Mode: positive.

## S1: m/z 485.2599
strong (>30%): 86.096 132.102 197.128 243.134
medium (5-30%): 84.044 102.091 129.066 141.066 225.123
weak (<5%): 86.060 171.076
Ion formula probably C22H37N4O8+. Class: Carboxylic acids and derivatives. (p = 0.90). RT 1.9 min.
Fragment ions: 243.134 C11H19N2O4+; 225.123 C11H17N2O3+; 197.128 C10H17N2O2+; 141.066 C6H9N2O2+; 132.102 C6H14NO2+; 129.066 C5H9N2O2+; 102.091 C5H12NO+; 86.096 C5H12N+; 84.044 C4H6NO+

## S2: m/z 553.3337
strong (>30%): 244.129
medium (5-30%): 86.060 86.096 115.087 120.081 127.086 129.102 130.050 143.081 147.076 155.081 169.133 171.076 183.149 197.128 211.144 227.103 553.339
[M+H]+ of C26H44N6O7; a weak lead is CC(C)CC(N)C(=O)N1CCCC1C(=O)NC(C(=O)N1CCCC1C(=O)NC(CCC(N)=O)C(=O)O)C(C)C or something close to it. (p = 0.52). RT 1.9 min.
Structure candidates for C26H44N6O7 [M+H]+, most likely first: CC(C)CC(N)C(=O)N1CCCC1C(=O)NC(C(=O)N1CCCC1C(=O)NC(CCC(N)=O)C(=O)O)C(C)C, p=0.26; CCC(C)C(N)C(=O)N1CCCC1C(=O)NC(C(=O)N1CCCC1C(=O)NC(CCC(N)=O)C(=O)O)C(C)C (in silico), p=0.04; not listed, p=0.70
Fragment ions: 553.339 C26H45N6O7+ precursor; 244.129 C10H18N3O4+; 227.103 C10H15N2O4+; 211.144 C11H19N2O2+; 197.128 C10H17N2O2+; 183.149 C10H19N2O+; 171.076 C7H11N2O3+; 169.133 C9H17N2O+; 155.081 C7H11N2O2+; 147.076 C5H11N2O3+; 143.081 C6H11N2O2+; 130.050 C5H8NO3+; 129.102 C6H13N2O+; 127.086 C6H11N2O+; 120.081 C8H10N+; 115.087 C5H11N2O+; 86.096 C5H12N+; 86.060 C4H8NO+

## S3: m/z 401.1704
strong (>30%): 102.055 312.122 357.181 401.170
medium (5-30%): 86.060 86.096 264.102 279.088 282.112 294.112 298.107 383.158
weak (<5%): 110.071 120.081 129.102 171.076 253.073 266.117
Ion formula probably C21H25N2O6+. (p = 0.83). RT 1.9 min.
Fragment ions: 401.170 C21H25N2O6+ precursor; 383.158 C21H23N2O5+ loss of H2O; 357.181 C20H25N2O4+ loss of CO2; 312.122 C18H18NO4+ loss of C3H7NO2; 298.107 C17H16NO4+; 294.112 C18H16NO3+; 282.112 C17H16NO3+; 279.088 C17H13NO3+•; 266.117 C17H16NO2+; 264.102 C17H14NO2+; 129.102 C6H13N2O+; 120.081 C8H10N+; 102.055 C4H8NO2+; 86.096 C5H12N+; 86.060 C4H8NO+

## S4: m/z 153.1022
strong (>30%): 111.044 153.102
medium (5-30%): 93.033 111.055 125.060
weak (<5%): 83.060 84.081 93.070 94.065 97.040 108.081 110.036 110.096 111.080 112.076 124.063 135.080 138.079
The ion is C8H13N2O+. RT 2.0 min.

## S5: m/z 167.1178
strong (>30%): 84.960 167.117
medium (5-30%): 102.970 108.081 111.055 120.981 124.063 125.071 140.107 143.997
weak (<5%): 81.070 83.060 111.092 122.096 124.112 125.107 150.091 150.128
Ion formula probably C9H15N2O+. This scan alone may not settle the call. RT 2.0 min.

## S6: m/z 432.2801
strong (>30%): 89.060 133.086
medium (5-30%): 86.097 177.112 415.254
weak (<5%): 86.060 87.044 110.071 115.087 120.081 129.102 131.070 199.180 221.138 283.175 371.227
[M+NH4]+ of C18H38O10, probably Nonaethylene glycol, OCCOCCOCCOCCOCCOCCOCCOCCOCCO. Class: Organooxygen compounds. (p = 0.87). RT 2.0 min.
Structure candidates for C18H38O10 [M+NH4]+, most likely first: Nonaethylene glycol, OCCOCCOCCOCCOCCOCCOCCOCCOCCO, p=0.87; not listed, p=0.13
Fragment ions: 415.254 C18H39O10+ loss of NH3; 177.112 C8H17O4+ (piece *CCOCCOCCOCCO); 133.086 C6H13O3+ (piece *CCOCCOCCO); 89.060 C4H9O2+ (piece *CCOCCO); 87.044 C4H7O2+

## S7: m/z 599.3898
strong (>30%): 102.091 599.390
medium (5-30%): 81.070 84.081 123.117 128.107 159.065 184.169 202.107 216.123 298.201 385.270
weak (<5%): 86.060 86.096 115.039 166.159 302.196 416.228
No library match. Formula candidates: C31H55N2O9+ (100% of fragment height). Small ions: 159.065 C7H11O4+, 128.107 C7H14NO+, 123.117 C9H15+, 102.091 C5H12NO+, 84.081 C5H10N+, 81.070 C6H9+. RT 2.1 min.

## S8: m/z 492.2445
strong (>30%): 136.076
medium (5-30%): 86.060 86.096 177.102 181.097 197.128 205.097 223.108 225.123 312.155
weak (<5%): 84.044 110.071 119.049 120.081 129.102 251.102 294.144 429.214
Ion C23H34N5O7+, likely [M+H]+ of C23H33N5O7; structure open. Class: Polypeptides. (p = 0.89). RT 2.1 min.
Structure candidates for C23H33N5O7 [M+H]+, most likely first: CC(C)CC(NC(=O)C1CCC(=O)N1)C(=O)NC(CO)C(=O)NC(Cc1ccc(O)cc1)C(N)=O (in silico), p=0.14; not listed, p=0.86
Fragment ions: 429.214 C22H29N4O5+ loss of CH5NO2; 312.155 C14H22N3O5+; 225.123 C11H17N2O3+; 223.108 C11H15N2O3+; 205.097 C11H13N2O2+; 197.128 C10H17N2O2+; 181.097 C9H13N2O2+; 177.102 C10H13N2O+; 136.076 C8H10NO+; 119.049 C8H7O+; 86.096 C5H12N+; 86.060 C4H8NO+

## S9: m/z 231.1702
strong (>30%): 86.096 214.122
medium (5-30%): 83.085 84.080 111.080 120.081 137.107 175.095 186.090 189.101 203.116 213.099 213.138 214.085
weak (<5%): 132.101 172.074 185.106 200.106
[M+H]+ of C11H22N2O3; a weak lead is ValylIsoleucine, CCC(C)C(NC(=O)C(N)C(C)C)C(=O)O or something close to it. Class: Carboxylic acids and derivatives. (p = 0.59). RT 2.1 min.
Fragment ions: 137.107 C8H13N2+ loss of C3H10O3; 132.101 C6H14NO2+ loss of C5H9NO; 120.081 C8H10N+; 111.080 C7H11O+; 86.096 C5H12N+; 84.080 C5H10N+; 83.085 C6H11+

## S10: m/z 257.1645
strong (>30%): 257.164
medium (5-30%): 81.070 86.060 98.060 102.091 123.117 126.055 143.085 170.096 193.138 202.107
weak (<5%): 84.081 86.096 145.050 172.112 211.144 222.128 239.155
Ion formula probably C16H21N2O+. Another ion of the same compound would help confirm this. (p = 0.55). RT 2.1 min.
Fragment ions: 257.164 C16H21N2O+ precursor; 239.155 C16H19N2+ loss of H2O; 222.128 C16H16N+ loss of H2O + NH3; 172.112 C12H14N+ loss of C4H7NO; 170.096 C12H12N+ loss of C4H9NO; 143.085 C11H11+; 123.117 C9H15+; 102.091 C5H12NO+; 98.060 C5H8NO+; 86.096 C5H12N+; 86.060 C4H8NO+; 84.081 C5H10N+; 81.070 C6H9+

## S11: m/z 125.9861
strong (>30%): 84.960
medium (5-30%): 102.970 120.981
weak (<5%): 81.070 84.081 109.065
Probably not a sample metabolite as such: calcium adduct ion, CaC3H4NO2+. (p = 0.65). RT 2.1 min.

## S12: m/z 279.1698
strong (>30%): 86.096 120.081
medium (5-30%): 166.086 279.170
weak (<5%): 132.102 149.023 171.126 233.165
[M+H]+ of C15H22N2O3; a weak lead is H-Leu-Phe-OH, CC(C)CC(N)C(=O)NC(Cc1ccccc1)C(=O)O or something close to it. Class: Carboxylic acids and derivatives. (p = 0.53). RT 2.1 min.
Structure candidates for C15H22N2O3 [M+H]+, most likely first: H-Leu-Phe-OH, CC(C)CC(N)C(=O)NC(Cc1ccccc1)C(=O)O, p=0.53; H-Ile-Phe, CCC(C)C(N)C(=O)NC(Cc1ccccc1)C(=O)O, p=0.06; not listed, p=0.41
Fragment ions: 279.170 C15H23N2O3+ precursor; 166.086 C9H12NO2+; 120.081 C8H10N+; 86.096 C5H12N+

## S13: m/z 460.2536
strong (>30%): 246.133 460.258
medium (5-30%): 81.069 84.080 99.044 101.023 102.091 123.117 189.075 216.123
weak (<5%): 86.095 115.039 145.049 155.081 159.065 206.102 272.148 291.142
Ion C22H38NO9+, likely [M+H]+ of C22H37NO9; structure open. (p = 0.87). RT 2.1 min.
Structure candidates for C22H37NO9 [M+H]+, most likely first: COC(=O)CCC(=O)OC1CC(C)(C)N(CCOC(=O)CCC(=O)OCCO)C(C)(C)C1 (in silico), p=0.20; not listed, p=0.80
Fragment ions: 460.258 C22H38NO9+ precursor; 272.148 C13H22NO5+; 246.133 C11H20NO5+; 216.123 C10H18NO4+; 189.075 C8H13O5+; 145.049 C6H9O4+; 123.117 C9H15+; 115.039 C5H7O3+; 102.091 C5H12NO+; 101.023 C4H5O3+; 99.044 C5H7O2+; 86.095 C5H12N+; 84.080 C5H10N+; 81.069 C6H9+

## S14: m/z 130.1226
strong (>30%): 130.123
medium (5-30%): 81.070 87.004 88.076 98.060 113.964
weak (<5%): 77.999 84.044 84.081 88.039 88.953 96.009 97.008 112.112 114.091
Ion C7H16NO+, likely [M+H]+ of C7H15NO; structure open. RT 2.1 min.

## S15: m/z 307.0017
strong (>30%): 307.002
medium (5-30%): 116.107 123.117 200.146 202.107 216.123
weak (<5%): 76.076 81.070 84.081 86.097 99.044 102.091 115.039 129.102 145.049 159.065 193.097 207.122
The ion is C10H9ClN4NaO2S+. Another ion of the same compound would help confirm this. RT 2.3 min.

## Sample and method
Organism or sample type: Homo sapiens
Acquired on: Q Exactive
Material: tooth powder
Extract: methanol-water (1:1)
Clinical group: no disease reported
Method: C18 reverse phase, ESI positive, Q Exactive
Dataset: phase2 1000 teeth
